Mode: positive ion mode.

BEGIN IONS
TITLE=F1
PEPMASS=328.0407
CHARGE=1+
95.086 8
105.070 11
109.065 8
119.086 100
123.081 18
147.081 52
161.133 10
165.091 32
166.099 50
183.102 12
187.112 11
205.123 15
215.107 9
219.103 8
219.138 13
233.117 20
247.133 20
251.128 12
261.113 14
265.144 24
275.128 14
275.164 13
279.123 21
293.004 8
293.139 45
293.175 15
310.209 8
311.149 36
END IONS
By mass alone: 123.081 C8H11O+, 119.086 C9H11+, 109.065 C7H9O+, 105.070 C8H9+, 95.086 C7H11+. Ranked ion formulas (unconfirmed): C14H15ClNO4S+, score 0.18. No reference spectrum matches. Retention time: 401 s.

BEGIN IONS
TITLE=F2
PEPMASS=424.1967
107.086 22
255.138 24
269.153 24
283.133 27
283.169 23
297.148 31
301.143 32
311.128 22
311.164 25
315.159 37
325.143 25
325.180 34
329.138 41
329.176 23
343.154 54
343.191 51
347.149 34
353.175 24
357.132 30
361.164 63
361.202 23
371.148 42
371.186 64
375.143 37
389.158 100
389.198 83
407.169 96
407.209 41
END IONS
C21H30NO8+; most likely C21H26O8 as [M+NH4]+. No structure assigned. Retention time: 402 s.
Peak formulas, by exact mass: 407.169: C21H27O8+ (NH3 lost); 375.143: C20H23O7+ (CH7NO lost); 361.164: C20H25O6+ (CH5NO2 lost); 347.149: C19H23O6+ (C2H7NO2 lost); 343.154: C20H23O5+ (CH7NO3 lost); 329.176: C20H25O4+ (CH5NO4 lost); 329.138: C19H21O5+ (C2H9NO3 lost); 325.143: C20H21O4+ (CH9NO4 lost); 315.159: C19H23O4+ (C2H7NO4 lost); 311.164: C20H23O3+ (CH7NO5 lost); 311.128: C19H19O4+ (C2H11NO4 lost); 301.143: C18H21O4+ (C3H9NO4 lost); 297.148: C19H21O3+ (C2H9NO5 lost); 283.169: C19H23O2+ (C2H7NO6 lost); 283.133: C18H19O3+ (C3H11NO5 lost); 269.153: C18H21O2+ (C3H9NO6 lost); 255.138: C17H19O2+ (C4H11NO6 lost); 107.086: C8H11+

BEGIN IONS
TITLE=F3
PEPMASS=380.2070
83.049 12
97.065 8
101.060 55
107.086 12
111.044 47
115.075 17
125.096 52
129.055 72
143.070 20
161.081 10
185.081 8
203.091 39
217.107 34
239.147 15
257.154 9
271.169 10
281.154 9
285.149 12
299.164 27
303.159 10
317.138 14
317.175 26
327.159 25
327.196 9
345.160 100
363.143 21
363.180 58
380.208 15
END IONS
C20H30NO6+; most likely C20H26O6 as [M+NH4]+. No structure assigned. Retention time: 401 s.
Peak formulas, by exact mass: 380.208: C20H30NO6+ precursor; 363.180: C20H27O6+ (NH3 lost); 327.159: C20H23O4+ (2 H2O + NH3 lost); 317.175: C19H25O4+ (CH5NO2 lost); 317.138: C18H21O5+ (C2H9NO lost); 303.159: C18H23O4+ (C2H7NO2 lost); 299.164: C19H23O3+ (CH7NO3 lost); 285.149: C18H21O3+ (C2H9NO3 lost); 281.154: C19H21O2+ (CH9NO4 lost); 271.169: C18H23O2+ (C2H7NO4 lost); 257.154: C17H21O2+ (C3H9NO4 lost); 217.107: C10H17O5+ (C10H13NO lost); 203.091: C9H15O5+ (C11H15NO lost); 185.081: C9H13O4+ (C11H17NO2 lost); 161.081: C7H13O4+; 143.070: C7H11O3+; 129.055: C6H9O3+; 125.096: C8H13O+; 115.075: C6H11O2+; 111.044: C6H7O2+; 107.086: C8H11+; 101.060: C5H9O2+; 97.065: C6H9O+; 83.049: C5H7O+

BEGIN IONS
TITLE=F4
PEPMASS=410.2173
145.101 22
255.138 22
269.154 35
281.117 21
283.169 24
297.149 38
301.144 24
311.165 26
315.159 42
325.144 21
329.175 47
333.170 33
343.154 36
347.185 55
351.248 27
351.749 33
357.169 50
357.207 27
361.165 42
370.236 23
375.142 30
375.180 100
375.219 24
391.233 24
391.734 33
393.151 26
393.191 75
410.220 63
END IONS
Mass differences fit NH3 to 393.191, H2O + NH3 to 375.180. Ranked ion formulas (unconfirmed): C21H32NO7+, score 0.81. Top candidate: [M+NH4]+ of C21H28O7. Assuming C21H32NO7+: fragment formulas: 393.191 C21H29O7+, 375.180 C21H27O6+, 361.165 C20H25O6+, 357.169 C21H25O5+, 347.185 C20H27O5+, 343.154 C20H23O5+, 333.170 C19H25O5+, 329.175 C20H25O4+, 325.144 C20H21O4+, 315.159 C19H23O4+, 311.165 C20H23O3+, 301.144 C18H21O4+, 297.149 C19H21O3+, 283.169 C19H23O2+, 281.117 C18H17O3+, 269.154 C18H21O2+, 145.101 C11H13+. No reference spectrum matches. Retention time: 450 s.

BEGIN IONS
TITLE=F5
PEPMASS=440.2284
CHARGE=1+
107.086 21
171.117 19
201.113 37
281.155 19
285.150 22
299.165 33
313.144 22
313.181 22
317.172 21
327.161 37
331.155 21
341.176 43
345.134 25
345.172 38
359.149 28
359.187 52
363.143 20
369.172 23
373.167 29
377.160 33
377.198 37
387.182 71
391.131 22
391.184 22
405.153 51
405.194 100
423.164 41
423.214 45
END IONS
C22H34NO8+; most likely C22H30O8 as [M+NH4]+. No structure assigned. Retention time: 394 s.

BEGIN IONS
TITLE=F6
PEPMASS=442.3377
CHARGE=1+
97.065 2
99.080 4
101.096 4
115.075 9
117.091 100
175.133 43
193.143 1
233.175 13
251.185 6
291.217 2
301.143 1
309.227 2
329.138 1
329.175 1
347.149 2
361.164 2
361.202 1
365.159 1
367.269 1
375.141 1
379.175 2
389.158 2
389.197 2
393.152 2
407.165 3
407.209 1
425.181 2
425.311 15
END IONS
[M+NH4]+ of C21H44O8, probably PPG (7), CC(O)COC(C)COC(C)COC(C)COC(C)COC(C)COC(C)CO. Retention time: 412 s.
Peak formulas, by exact mass: 425.311: C21H45O8+ (NH3 lost); 251.185: C12H27O5+ (C9H21NO3 lost); 233.175: C12H25O4+; 175.133: C9H19O3+; 117.091: C6H13O2+; 115.075: C6H11O2+; 99.080: C6H11O+
Structure candidates for C21H44O8 [M+NH4]+, most likely first: 0.75 PPG (7), CC(O)COC(C)COC(C)COC(C)COC(C)COC(C)COC(C)CO; 0.04 CC(O)COCC(C)OCC(C)OCC(C)OCC(C)OCC(C)OCC(C)O; 0.21 none of these

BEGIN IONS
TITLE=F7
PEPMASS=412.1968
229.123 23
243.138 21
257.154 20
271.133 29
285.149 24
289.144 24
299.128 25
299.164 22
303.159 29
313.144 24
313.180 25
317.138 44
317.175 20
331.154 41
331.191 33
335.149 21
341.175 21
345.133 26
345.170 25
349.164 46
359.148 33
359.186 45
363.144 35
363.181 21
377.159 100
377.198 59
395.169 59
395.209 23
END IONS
C20H30NO8+; most likely C20H26O8 as [M+NH4]+. No structure assigned. Retention time: 418 s.
Peak formulas, by exact mass: 395.169: C20H27O8+ (NH3 lost); 363.144: C19H23O7+ (CH7NO lost); 349.164: C19H25O6+ (CH5NO2 lost); 345.133: C19H21O6+ (CH9NO2 lost); 335.149: C18H23O6+ (C2H7NO2 lost); 331.154: C19H23O5+ (CH7NO3 lost); 317.175: C19H25O4+ (CH5NO4 lost); 317.138: C18H21O5+ (C2H9NO3 lost); 313.144: C19H21O4+ (CH9NO4 lost); 303.159: C18H23O4+ (C2H7NO4 lost); 299.164: C19H23O3+ (CH7NO5 lost); 299.128: C18H19O4+ (C2H11NO4 lost); 289.144: C17H21O4+ (C3H9NO4 lost); 285.149: C18H21O3+ (C2H9NO5 lost); 271.133: C17H19O3+ (C3H11NO5 lost); 257.154: C17H21O2+ (C3H9NO6 lost); 243.138: C16H19O2+ (C4H11NO6 lost); 229.123: C15H17O2+ (C5H13NO6 lost)

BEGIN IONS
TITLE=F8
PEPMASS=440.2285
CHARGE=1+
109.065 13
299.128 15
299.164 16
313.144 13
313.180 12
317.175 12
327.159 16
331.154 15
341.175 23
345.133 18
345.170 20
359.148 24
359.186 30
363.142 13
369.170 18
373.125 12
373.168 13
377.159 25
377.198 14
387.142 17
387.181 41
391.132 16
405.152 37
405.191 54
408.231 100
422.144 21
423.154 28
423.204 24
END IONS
C22H34NO8+; most likely C22H30O8 as [M+NH4]+. No structure assigned. Retention time: 383 s.
Peak formulas, by exact mass: 405.191: C22H29O7+ (H2O + NH3 lost); 387.181: C22H27O6+ (2 H2O + NH3 lost); 377.159: C20H25O7+ (C2H9NO lost); 369.170: C22H25O5+ (H9NO3 lost); 359.186: C21H27O5+ (CH7NO3 lost); 345.170: C20H25O5+ (C2H9NO3 lost); 345.133: C19H21O6+ (C3H13NO2 lost); 341.175: C21H25O4+ (CH9NO4 lost); 331.154: C19H23O5+ (C3H11NO3 lost); 327.159: C20H23O4+ (C2H11NO4 lost); 317.175: C19H25O4+ (C3H9NO4 lost); 313.180: C20H25O3+ (C2H9NO5 lost); 313.144: C19H21O4+ (C3H13NO4 lost); 299.164: C19H23O3+ (C3H11NO5 lost); 109.065: C7H9O+

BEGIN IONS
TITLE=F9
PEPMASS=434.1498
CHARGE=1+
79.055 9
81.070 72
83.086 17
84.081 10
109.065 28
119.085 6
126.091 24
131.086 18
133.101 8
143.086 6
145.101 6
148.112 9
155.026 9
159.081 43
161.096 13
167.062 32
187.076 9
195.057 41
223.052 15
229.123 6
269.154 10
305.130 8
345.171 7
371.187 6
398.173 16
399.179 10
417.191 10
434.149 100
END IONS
Mass differences fit HCl to 398.173. By mass alone: 148.112 C10H14N+, 145.101 C11H13+, 143.086 C11H11+, 133.101 C10H13+, 131.086 C10H11+, 126.091 C7H12NO+, 119.085 C9H11+, 109.065 C7H9O+, 84.081 C5H10N+, 83.086 C6H11+, 81.070 C6H9+, 79.055 C6H7+. No confident formula. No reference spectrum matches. Retention time: 437 s.

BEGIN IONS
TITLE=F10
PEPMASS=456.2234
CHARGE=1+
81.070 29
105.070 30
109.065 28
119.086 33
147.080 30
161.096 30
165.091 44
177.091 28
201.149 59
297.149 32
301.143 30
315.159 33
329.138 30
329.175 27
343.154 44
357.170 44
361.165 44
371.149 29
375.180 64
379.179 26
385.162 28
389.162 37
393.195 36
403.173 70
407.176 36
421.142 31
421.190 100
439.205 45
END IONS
C22H34NO9+; most likely C22H30O9 as [M+NH4]+. No structure assigned. Retention time: 384 s.
Peak formulas, by exact mass: 375.180: C21H27O6+ (CH7NO3 lost); 371.149: C21H23O6+ (CH11NO3 lost); 361.165: C20H25O6+ (C2H9NO3 lost); 357.170: C21H25O5+ (CH9NO4 lost); 343.154: C20H23O5+ (C2H11NO4 lost); 329.175: C20H25O4+ (C2H9NO5 lost); 329.138: C19H21O5+ (C3H13NO4 lost); 315.159: C19H23O4+ (C3H11NO5 lost); 297.149: C19H21O3+ (C3H13NO6 lost); 201.149: C11H21O3+; 177.091: C11H13O2+; 165.091: C10H13O2+; 161.096: C11H13O+; 147.080: C10H11O+; 119.086: C9H11+; 109.065: C7H9O+; 105.070: C8H9+; 81.070: C6H9+

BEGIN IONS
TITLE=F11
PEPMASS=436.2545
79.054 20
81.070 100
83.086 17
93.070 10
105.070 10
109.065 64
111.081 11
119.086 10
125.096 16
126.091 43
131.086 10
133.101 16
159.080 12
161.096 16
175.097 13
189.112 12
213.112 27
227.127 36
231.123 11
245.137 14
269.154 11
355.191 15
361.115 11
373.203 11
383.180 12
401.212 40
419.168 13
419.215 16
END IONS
Ion formula probably C20H38NO9+. Retention time: 440 s.
Peak formulas, by exact mass: 231.123: C11H19O5+; 213.112: C11H17O4+; 189.112: C9H17O4+; 175.097: C8H15O4+; 161.096: C11H13O+; 159.080: C11H11O+; 133.101: C10H13+; 131.086: C10H11+; 126.091: C7H12NO+; 125.096: C8H13O+; 119.086: C9H11+; 111.081: C7H11O+; 109.065: C7H9O+; 105.070: C8H9+; 93.070: C7H9+; 83.086: C6H11+; 81.070: C6H9+; 79.054: C6H7+

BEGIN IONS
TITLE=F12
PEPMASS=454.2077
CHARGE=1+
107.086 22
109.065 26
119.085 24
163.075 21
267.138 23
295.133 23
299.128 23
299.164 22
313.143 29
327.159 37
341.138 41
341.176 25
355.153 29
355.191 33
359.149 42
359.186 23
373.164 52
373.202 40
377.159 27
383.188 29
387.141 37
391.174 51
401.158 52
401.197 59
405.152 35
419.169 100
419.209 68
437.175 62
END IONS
C22H32NO9+; most likely C22H28O9 as [M+NH4]+. No structure assigned. Retention time: 387 s.

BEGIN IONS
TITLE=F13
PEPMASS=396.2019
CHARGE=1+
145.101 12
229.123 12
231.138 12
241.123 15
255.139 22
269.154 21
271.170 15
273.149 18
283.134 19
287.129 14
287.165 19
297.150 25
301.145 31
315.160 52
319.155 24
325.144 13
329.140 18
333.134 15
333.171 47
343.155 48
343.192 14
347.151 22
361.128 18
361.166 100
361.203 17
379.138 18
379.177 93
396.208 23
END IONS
C20H30NO7+; most likely C20H26O7 as [M+NH4]+. No structure assigned. Retention time: 396 s.
Peak formulas, by exact mass: 343.155: C20H23O5+ (2 H2O + NH3 lost); 333.171: C19H25O5+ (CH5NO2 lost); 333.134: C18H21O6+ (C2H9NO lost); 329.140: C19H21O5+ (CH9NO2 lost); 325.144: C20H21O4+ (H9NO3 lost); 319.155: C18H23O5+ (C2H7NO2 lost); 315.160: C19H23O4+ (CH7NO3 lost); 301.145: C18H21O4+ (C2H9NO3 lost); 297.150: C19H21O3+ (CH9NO4 lost); 287.165: C18H23O3+ (C2H7NO4 lost); 287.129: C17H19O4+ (C3H11NO3 lost); 283.134: C18H19O3+ (C2H11NO4 lost); 273.149: C17H21O3+ (C3H9NO4 lost); 271.170: C18H23O2+ (C2H7NO5 lost); 269.154: C18H21O2+ (C2H9NO5 lost); 255.139: C17H19O2+ (C3H11NO5 lost); 231.138: C15H19O2+ (C5H11NO5 lost); 229.123: C15H17O2+ (C5H13NO5 lost); 145.101: C11H13+

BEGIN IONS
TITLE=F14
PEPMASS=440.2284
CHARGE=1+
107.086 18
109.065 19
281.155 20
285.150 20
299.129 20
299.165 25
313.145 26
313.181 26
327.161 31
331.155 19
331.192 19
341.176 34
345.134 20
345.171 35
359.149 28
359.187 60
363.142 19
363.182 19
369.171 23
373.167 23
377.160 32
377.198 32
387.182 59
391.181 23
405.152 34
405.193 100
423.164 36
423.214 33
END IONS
C22H34NO8+; most likely C22H30O8 as [M+NH4]+. No structure assigned. Retention time: 399 s.

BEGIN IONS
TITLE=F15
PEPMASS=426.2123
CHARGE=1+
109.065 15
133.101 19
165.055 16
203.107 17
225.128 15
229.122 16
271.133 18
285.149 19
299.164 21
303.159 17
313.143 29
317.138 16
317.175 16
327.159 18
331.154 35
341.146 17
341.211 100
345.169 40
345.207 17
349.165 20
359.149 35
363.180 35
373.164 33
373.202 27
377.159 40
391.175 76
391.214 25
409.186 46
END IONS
C21H32NO8+; most likely C21H28O8 as [M+NH4]+. No structure assigned. Retention time: 436 s.
Peak formulas, by exact mass: 409.186: C21H29O8+ (NH3 lost); 391.175: C21H27O7+ (H2O + NH3 lost); 377.159: C20H25O7+ (CH7NO lost); 363.180: C20H27O6+ (CH5NO2 lost); 359.149: C20H23O6+ (CH9NO2 lost); 349.165: C19H25O6+ (C2H7NO2 lost); 345.169: C20H25O5+ (CH7NO3 lost); 331.154: C19H23O5+ (C2H9NO3 lost); 327.159: C20H23O4+ (CH9NO4 lost); 317.175: C19H25O4+ (C2H7NO4 lost); 317.138: C18H21O5+ (C3H11NO3 lost); 313.143: C19H21O4+ (C2H11NO4 lost); 303.159: C18H23O4+ (C3H9NO4 lost); 299.164: C19H23O3+ (C2H9NO5 lost); 285.149: C18H21O3+ (C3H11NO5 lost); 229.122: C15H17O2+ (C6H15NO6 lost); 225.128: C16H17O+; 203.107: C13H15O2+; 165.055: C9H9O3+; 133.101: C10H13+; 109.065: C7H9O+

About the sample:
Source given for the study: Ocean Environmental Samples
Mass spectrometer: Q Exactive
Method: Q Exactive LC-MS
Data set: 220420 PlumesBlooms EnvMetabOrbi
Keywords: Ocean
MassIVE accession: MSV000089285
